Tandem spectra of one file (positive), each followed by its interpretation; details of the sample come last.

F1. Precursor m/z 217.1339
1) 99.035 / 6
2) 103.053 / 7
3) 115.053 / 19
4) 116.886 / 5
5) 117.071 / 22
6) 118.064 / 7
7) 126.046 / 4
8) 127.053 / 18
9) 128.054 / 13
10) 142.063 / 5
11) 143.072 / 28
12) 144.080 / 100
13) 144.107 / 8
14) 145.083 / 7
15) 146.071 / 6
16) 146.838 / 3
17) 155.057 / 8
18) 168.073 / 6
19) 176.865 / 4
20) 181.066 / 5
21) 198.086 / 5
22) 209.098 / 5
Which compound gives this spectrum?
Ion formula probably C13H17N2O+. The call may need more than this one scan. Retention time: 258 s.
Candidates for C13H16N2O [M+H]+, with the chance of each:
  10% C3:0 Tryptamine, CCC(=O)NCCc1c[nH]c2ccccc12
  6% 1-[2-(1H-indol-3-yl)ethylamino]propan-2-one, CC(=O)CNCCc1c[nH]c2ccccc12
  84% none of these
Assigned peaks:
  144.080: C10H10N+
  127.053: C10H7+
  118.064: C8H8N+
  117.071: C9H9+
  103.053: C8H7+

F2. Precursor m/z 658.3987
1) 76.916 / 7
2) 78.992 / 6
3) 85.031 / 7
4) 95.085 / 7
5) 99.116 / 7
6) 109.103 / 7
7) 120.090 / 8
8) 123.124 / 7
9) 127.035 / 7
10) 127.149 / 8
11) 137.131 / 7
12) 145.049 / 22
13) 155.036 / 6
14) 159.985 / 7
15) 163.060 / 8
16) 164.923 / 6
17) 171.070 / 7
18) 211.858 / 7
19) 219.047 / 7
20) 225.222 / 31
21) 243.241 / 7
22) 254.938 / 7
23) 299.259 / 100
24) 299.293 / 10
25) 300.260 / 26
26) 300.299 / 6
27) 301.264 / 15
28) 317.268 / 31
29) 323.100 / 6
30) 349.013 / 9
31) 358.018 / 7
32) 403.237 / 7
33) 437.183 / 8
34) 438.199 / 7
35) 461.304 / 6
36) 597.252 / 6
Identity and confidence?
Ion formula probably C30H60NO14+. Retention time: 372 s.
Candidates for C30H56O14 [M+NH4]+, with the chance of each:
  13% CCCCCCCCC(O)C(O)CCCCCCCC(=O)OCC1OC(CO)(OC2OC(CO)C(O)C(O)C2O)C(O)C1O
  7% CCCCCCCCC(O)C(O)CCCCCCCC(=O)OCC1OC(OC2(CO)OC(CO)C(O)C2O)C(O)C(O)C1O
  80% none of these
Assigned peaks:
  437.183: C15H33O14+
  317.268: C18H37O4+
  299.293: C19H39O2+
  299.259: C18H35O3+
  225.222: C15H29O+
  163.060: C6H11O5+
  145.049: C6H9O4+
  137.131: C10H17+
  127.149: C9H19+
  109.103: C8H13+
  99.116: C7H15+
  95.085: C7H11+

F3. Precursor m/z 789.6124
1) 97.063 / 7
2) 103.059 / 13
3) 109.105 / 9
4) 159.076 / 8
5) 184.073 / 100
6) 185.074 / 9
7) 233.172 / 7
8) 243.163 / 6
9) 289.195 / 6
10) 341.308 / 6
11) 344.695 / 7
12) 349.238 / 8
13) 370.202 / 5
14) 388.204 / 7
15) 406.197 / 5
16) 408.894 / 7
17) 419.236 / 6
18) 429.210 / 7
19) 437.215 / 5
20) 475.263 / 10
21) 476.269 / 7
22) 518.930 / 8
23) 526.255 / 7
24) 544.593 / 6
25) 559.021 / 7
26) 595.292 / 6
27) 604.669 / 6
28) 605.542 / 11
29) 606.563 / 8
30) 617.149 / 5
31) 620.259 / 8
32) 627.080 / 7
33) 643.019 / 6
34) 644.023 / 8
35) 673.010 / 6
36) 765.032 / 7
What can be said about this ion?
Ion formula probably C43H86N2O8P+. Retention time: 401 s.
Assigned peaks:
  406.197: C18H33NO7P+
  184.073: C5H15NO4P+
  159.076: C6H11N2O3+

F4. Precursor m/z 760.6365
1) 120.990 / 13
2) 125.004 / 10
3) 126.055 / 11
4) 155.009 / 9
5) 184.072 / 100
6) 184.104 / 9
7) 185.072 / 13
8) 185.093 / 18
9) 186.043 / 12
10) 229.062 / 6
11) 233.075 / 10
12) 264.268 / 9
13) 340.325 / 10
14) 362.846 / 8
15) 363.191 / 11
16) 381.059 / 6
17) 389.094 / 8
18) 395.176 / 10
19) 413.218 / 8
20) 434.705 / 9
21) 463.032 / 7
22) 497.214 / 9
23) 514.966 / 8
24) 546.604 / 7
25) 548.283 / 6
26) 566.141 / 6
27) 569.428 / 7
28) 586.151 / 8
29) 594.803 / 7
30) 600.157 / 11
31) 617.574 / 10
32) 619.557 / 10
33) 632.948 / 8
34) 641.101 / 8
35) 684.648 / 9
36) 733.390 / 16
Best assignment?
C42H87N3O6P+; most likely C42H83N2O6P as [M+NH4]+. No structure assigned. Retention time: 448 s.
Assigned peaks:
  264.268: C18H34N+
  126.055: C6H8NO2+

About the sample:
Study organism: Homo sapiens
Instrument: maXis
Preparation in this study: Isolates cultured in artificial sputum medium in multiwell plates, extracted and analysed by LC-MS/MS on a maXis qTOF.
This injection: medium: artificial sputum medium; material: culture
Study: CF Strains ASM Media
MassIVE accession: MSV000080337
